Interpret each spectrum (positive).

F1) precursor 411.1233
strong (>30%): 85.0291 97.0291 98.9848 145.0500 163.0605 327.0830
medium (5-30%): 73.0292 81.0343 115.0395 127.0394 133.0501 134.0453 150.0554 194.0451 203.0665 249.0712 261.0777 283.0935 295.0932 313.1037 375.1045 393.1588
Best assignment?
Losses from the precursor: 2 H2O to 375.1045, C6H10O5 to 249.0712. By mass alone: 127.0394 C6H7O3+, 97.0291 C5H5O2+, 85.0291 C4H5O2+. Elutes at 97 s.

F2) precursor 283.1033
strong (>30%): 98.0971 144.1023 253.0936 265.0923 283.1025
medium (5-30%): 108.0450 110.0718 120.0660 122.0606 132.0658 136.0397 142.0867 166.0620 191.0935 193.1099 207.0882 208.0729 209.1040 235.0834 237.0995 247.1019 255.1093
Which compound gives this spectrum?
Losses from the precursor: CH2O to 253.0936, CH2O2 to 237.0995, C2H2O3 to 209.1040, C2H5NO2 to 208.0729. By mass alone: 144.1023 C7H14NO2+, 122.0606 C7H8NO+, 98.0971 C6H12N+. Elutes at 96 s.

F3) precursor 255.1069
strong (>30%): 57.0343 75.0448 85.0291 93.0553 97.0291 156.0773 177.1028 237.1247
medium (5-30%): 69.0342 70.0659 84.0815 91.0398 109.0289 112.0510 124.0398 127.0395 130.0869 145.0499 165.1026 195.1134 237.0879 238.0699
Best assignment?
Losses from the precursor: C6H10O5 to 93.0553, C6H12O6 to 75.0448. By mass alone: 93.0553 C3H9O3+, 85.0291 C4H5O2+, 57.0343 C3H5O+. Elutes at 97 s.

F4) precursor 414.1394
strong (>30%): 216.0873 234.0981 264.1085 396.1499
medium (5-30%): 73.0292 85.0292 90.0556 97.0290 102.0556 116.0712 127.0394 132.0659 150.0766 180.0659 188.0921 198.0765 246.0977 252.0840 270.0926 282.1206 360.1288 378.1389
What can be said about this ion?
By mass alone: 102.0556 C4H8NO2+, 97.0290 C5H5O2+, 85.0292 C4H5O2+. Elutes at 98 s.

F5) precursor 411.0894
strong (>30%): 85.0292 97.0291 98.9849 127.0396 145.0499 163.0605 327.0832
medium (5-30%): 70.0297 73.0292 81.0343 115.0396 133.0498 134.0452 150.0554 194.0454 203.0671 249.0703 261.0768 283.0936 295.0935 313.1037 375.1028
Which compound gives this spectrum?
By mass alone: 127.0396 C6H7O3+, 97.0291 C5H5O2+, 85.0292 C4H5O2+. Elutes at 97 s.

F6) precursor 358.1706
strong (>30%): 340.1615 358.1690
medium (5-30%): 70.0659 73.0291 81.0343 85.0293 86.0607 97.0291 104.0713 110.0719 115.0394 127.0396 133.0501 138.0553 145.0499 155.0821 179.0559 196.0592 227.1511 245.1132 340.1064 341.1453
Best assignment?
Losses from the precursor: NH3 to 341.1453, H2O to 340.1615. By mass alone: 133.0501 C5H9O4+, 97.0291 C5H5O2+, 85.0293 C4H5O2+. Elutes at 97 s.

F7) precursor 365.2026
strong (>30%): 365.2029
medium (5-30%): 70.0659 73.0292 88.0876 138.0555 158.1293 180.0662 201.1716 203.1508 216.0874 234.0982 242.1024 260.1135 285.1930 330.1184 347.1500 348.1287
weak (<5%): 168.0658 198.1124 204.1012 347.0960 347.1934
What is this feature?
Candidate ion formulas, none certain: C14H29N4O7+ (79% of fragment height). If right, neutral C14H28N4O7, [M+H]+. Losses from the precursor: H2O to 347.1934, C6H10O5 to 203.1508. By mass alone: 158.1293 C7H16N3O+, 88.0876 C3H10N3+, 70.0659 C4H8N+. Possible markers: 70.0659 (proline immonium). Elutes at 97 s.

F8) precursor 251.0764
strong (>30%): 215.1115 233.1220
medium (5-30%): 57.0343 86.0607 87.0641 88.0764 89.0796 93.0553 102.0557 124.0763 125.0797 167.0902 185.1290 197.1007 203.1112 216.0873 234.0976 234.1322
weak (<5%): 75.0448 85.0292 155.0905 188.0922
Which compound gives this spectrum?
By mass alone: 93.0553 C3H9O3+, 88.0764 C4H10NO+, 86.0607 C4H8NO+. Elutes at 97 s.

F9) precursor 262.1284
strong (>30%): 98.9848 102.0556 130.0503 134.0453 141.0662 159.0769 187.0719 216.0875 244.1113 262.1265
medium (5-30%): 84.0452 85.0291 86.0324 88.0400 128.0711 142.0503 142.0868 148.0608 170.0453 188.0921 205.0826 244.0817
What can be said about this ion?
Losses from the precursor: C2H6O to 216.0875. By mass alone: 141.0662 C6H9N2O2+, 130.0503 C5H8NO3+, 102.0556 C4H8NO2+. Elutes at 97 s.

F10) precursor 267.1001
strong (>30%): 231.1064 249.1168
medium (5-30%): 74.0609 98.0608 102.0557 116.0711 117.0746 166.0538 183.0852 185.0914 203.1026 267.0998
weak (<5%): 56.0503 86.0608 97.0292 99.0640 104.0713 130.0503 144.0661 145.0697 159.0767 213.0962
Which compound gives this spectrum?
By mass alone: 116.0711 C5H10NO2+, 102.0557 C4H8NO2+, 74.0609 C3H8NO+. Elutes at 96 s.

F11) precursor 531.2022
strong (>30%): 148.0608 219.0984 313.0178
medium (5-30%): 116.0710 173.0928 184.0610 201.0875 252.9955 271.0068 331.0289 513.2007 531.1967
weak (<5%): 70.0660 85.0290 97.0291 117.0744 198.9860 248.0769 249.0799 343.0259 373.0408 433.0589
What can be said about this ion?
Ion formula probably C19H35N2O15+. Confidence 0.53. Elutes at 97 s.

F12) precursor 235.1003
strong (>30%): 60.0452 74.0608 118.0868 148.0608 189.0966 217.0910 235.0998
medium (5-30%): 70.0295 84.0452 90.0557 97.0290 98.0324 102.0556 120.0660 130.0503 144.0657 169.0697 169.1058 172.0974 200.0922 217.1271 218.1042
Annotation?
The ion is C9H16NO6+. The selected precursor is its M+1 isotope peak. Confidence 0.91. Elutes at 96 s.

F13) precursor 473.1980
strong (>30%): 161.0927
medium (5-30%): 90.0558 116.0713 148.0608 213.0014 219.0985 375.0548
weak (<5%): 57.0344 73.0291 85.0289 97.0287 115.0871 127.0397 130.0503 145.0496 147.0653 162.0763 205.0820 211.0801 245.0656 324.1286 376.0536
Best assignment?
Ion formula probably C17H33N2O13+. This ion alone may not settle the call. Confidence 0.71. Elutes at 96 s.

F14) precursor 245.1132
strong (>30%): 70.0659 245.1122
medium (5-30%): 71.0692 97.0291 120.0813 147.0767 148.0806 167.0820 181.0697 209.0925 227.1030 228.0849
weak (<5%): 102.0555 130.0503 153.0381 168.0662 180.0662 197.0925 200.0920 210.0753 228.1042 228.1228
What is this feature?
Losses from the precursor: H2O to 227.1030, 2 H2O to 209.0925. By mass alone: 167.0820 C8H11N2O2+, 147.0767 C5H11N2O3+, 70.0659 C4H8N+. Possible markers: 70.0659 (proline immonium). Elutes at 96 s.

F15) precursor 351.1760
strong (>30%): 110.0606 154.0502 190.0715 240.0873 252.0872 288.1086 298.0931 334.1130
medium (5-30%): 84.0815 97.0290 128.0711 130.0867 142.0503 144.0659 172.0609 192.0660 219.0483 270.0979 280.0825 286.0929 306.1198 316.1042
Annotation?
Ion C14H27N2O8+, likely [M+H]+ of C14H26N2O8; structure open. Confidence 0.82. Elutes at 98 s.

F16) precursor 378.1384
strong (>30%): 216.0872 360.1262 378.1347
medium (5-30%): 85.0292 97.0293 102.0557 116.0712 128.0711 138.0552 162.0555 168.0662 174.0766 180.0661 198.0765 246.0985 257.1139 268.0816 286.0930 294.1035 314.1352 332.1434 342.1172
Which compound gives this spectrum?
Losses from the precursor: C5H8O4 to 246.0985, C6H10O5 to 216.0872, C6H12O6 to 198.0765. By mass alone: 168.0662 C8H10NO3+, 128.0711 C6H10NO2+, 116.0712 C5H10NO2+. Elutes at 96 s.

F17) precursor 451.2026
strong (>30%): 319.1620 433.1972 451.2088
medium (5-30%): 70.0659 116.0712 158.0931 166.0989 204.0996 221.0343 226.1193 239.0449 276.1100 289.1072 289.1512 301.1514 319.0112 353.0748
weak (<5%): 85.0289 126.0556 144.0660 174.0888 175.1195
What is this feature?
Losses from the precursor: C5H8O4 to 319.1620, C6H10O5 to 289.1512. By mass alone: 158.0931 C6H12N3O2+, 116.0712 C5H10NO2+, 70.0659 C4H8N+. Elutes at 96 s.

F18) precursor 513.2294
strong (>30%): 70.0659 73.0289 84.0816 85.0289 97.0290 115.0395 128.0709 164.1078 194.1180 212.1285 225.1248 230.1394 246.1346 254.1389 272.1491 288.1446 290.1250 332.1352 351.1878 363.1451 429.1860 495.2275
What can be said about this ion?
By mass alone: 164.1078 C10H14NO+, 97.0290 C5H5O2+, 84.0816 C5H10N+. Possible markers: 84.0816 (lysine or pipecolate immonium). Elutes at 96 s.

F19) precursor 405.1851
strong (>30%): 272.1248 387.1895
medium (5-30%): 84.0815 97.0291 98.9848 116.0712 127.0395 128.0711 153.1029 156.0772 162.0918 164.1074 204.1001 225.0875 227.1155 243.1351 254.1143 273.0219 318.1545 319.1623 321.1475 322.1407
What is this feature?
By mass alone: 127.0395 C6H7O3+, 116.0712 C5H10NO2+, 84.0815 C5H10N+. Elutes at 96 s.

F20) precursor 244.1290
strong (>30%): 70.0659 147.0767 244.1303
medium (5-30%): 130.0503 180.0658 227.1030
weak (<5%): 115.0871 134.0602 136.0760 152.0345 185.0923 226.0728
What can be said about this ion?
[M+H]+ of C10H17N3O4; probably Pro-Gln, NC(=O)CCC(NC(=O)C1CCCN1)C(=O)O or a near isomer. Confidence 0.82. Elutes at 97 s.
Candidates for C10H17N3O4 [M+H]+, with the chance of each: Pro-Gln, NC(=O)CCC(NC(=O)C1CCCN1)C(=O)O, p=0.82; not listed, p=0.18

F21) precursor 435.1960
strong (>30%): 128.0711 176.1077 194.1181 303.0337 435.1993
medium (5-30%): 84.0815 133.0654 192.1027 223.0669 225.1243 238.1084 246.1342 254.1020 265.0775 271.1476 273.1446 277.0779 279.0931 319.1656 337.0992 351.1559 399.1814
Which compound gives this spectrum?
Losses from the precursor: C6H10O5 to 273.1446. By mass alone: 128.0711 C6H10NO2+, 84.0815 C5H10N+. Possible markers: 84.0815 (lysine or pipecolate immonium). Elutes at 97 s.

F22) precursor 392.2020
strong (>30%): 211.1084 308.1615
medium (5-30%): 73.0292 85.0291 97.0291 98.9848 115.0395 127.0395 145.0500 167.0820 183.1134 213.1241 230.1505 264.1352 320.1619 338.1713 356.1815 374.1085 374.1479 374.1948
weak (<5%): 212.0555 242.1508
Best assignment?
Ion formula probably C16H30N3O8+. Confidence 0.53. Elutes at 96 s.

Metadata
Source given for the study: cereal vinegar sediment (food)
Instrument: Q Exactive HF-X
Method: positive mode, HSS T3, Q Exactive HF-X
Extract: 80% methanol
Material: cereal vinegar sediment
Title: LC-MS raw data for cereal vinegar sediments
